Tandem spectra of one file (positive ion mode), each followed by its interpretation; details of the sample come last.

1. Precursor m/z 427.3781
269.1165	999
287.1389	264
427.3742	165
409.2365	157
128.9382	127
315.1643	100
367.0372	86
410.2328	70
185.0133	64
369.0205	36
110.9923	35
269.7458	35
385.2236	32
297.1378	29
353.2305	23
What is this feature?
Composition C26H51O4+; not identified further. This scan alone may not settle the call. Some main peaks are unassigned, so the spectrum may be mixed. tR 4852 s.

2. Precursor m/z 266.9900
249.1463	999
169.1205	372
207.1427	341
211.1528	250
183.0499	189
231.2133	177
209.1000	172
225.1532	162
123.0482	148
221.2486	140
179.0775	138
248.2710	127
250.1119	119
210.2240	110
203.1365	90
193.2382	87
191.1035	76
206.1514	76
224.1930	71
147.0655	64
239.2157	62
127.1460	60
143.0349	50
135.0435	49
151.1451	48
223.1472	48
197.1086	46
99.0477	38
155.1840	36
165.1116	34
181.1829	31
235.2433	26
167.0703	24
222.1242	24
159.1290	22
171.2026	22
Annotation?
Reads as inorganic or metal-containing ion. This scan alone may not settle the call. Estimated probability 0.78. tR 4885 s.

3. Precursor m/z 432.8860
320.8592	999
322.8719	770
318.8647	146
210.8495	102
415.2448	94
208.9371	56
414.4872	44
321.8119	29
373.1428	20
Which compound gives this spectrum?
Reads as inorganic or metal-containing ion. This scan alone may not settle the call. Estimated probability 0.78. tR 4843 s.

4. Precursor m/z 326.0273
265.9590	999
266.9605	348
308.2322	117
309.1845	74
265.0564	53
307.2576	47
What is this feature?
Reads as inorganic or metal-containing ion. This scan alone may not settle the call. Estimated probability 0.78. tR 4885 s.

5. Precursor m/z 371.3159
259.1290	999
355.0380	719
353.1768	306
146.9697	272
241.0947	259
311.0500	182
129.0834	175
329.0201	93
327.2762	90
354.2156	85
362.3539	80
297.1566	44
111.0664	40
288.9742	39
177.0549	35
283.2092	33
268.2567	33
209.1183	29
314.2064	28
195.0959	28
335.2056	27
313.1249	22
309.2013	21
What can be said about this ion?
Composition C22H43O4+; not identified further. This scan alone may not settle the call. Some main peaks are unassigned, so the spectrum may be mixed. tR 4882 s.

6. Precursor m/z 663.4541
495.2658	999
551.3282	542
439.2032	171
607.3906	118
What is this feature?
[M+H]+ of C42H63O4P, probably Tris(2,4-di-tert-butylphenyl)phosphate, CC(C)(C)c1ccc(OP(=O)(Oc2ccc(C(C)(C)C)cc2C(C)(C)C)Oc2ccc(C(C)(C)C)cc2C(C)(C)C)c(C(C)(C)C)c1. Class: Organic phosphoric acids and derivatives. Estimated probability 0.80. tR 4878 s.
Possible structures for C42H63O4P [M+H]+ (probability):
- Tris(2,4-di-tert-butylphenyl)phosphate, CC(C)(C)c1ccc(OP(=O)(Oc2ccc(C(C)(C)C)cc2C(C)(C)C)Oc2ccc(C(C)(C)C)cc2C(C)(C)C)c(C(C)(C)C)c1 0.80
- tris(3,5-ditert-butylphenyl) phosphate, CC(C)(C)c1cc(OP(=O)(Oc2cc(C(C)(C)C)cc(C(C)(C)C)c2)Oc2cc(C(C)(C)C)cc(C(C)(C)C)c2)cc(C(C)(C)C)c1 0.04
- something else 0.16
Peaks:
- 439.2032 C26H32O4P+
- 495.2658 C30H40O4P+
- 551.3282 C34H48O4P+
- 607.3906 C38H56O4P+ loss of C4H8

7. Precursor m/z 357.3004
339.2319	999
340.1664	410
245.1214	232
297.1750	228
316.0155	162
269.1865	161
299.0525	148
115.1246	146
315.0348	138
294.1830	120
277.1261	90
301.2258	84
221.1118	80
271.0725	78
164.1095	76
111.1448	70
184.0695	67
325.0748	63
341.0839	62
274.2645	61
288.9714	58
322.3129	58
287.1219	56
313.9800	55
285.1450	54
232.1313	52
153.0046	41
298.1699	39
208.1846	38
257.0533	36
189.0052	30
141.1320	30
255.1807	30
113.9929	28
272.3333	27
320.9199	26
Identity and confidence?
Best ion formula, uncertain: C21H41O4+. This scan alone may not settle the call. tR 4850 s.

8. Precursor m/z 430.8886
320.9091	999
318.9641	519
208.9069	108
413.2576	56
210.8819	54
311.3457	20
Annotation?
Reads as inorganic or metal-containing ion. Estimated probability 0.65. tR 4847 s.

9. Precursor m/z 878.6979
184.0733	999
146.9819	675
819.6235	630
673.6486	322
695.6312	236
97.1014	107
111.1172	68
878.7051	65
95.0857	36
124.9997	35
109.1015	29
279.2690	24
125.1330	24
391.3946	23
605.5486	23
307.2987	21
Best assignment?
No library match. No formula scored well. Precursor loses C3H9N to 819.6235. Low-mass fragments fit 111.1172 C8H15+, 97.1014 C7H13+. tR 4864 s.

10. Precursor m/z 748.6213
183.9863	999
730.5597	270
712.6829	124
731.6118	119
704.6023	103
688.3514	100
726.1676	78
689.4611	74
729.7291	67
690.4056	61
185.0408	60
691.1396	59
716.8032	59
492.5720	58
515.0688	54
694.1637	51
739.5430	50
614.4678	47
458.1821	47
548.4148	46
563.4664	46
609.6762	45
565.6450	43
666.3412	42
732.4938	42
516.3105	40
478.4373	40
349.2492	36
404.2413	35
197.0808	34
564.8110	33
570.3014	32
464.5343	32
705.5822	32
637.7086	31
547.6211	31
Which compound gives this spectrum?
Best ion formula, uncertain: C42H87NO7P+. This scan alone may not settle the call. tR 4859 s.

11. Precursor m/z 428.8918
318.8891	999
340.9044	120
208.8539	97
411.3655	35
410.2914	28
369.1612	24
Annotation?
Composition C9H16Cl6O4P+; not identified further. This scan alone may not settle the call. tR 4837 s.

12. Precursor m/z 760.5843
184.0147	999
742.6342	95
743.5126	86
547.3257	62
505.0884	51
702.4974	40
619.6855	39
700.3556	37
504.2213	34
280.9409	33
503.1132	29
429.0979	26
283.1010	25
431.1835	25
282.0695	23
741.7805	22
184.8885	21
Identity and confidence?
Best ion formula, uncertain: C42H83NO8P+. Class: Glycerophospholipids. Estimated probability 0.80. tR 4887 s.

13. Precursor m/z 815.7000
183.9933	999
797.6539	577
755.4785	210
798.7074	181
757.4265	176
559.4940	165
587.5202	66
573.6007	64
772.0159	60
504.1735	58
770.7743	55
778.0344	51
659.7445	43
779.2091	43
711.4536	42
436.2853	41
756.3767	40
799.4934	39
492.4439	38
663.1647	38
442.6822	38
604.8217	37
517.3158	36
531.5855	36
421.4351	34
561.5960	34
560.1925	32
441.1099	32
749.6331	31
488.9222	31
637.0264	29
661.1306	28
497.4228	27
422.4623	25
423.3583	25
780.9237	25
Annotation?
Best ion formula, uncertain: C47H96N2O6P+. tR 4875 s.

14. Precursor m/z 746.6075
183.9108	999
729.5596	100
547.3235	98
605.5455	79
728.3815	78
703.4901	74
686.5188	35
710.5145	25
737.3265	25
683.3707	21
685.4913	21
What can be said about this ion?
Best ion formula, uncertain: C42H85NO7P+. Some main peaks are unassigned, so the spectrum may be mixed. tR 4880 s.

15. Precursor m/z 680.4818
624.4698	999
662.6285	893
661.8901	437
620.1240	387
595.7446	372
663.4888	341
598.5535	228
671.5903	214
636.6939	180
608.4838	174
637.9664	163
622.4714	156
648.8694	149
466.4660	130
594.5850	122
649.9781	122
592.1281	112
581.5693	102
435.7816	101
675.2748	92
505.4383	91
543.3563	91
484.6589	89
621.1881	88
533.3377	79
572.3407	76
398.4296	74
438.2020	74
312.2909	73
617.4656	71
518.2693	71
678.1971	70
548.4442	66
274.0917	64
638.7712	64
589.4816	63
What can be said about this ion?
Best ion formula, uncertain: C42H67NO4P+. Another ion of the same compound would help confirm this. tR 4876 s.

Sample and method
Organism: Homo sapiens
MS platform: LTQ Orbitrap Velos
Sample metadata: extract: MPLEx chloroform/methanol, organic phase (lipids); time: 36 h; material: cultured lung cells, lipid extract; treatment: mock infection; method: lipidomics LC-MS/MS, positive mode, C18 column, LTQ Orbitrap Velos; strain: Calu-3
Project: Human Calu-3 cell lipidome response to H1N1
Keywords: omics, lipidomics, H7N9
MassIVE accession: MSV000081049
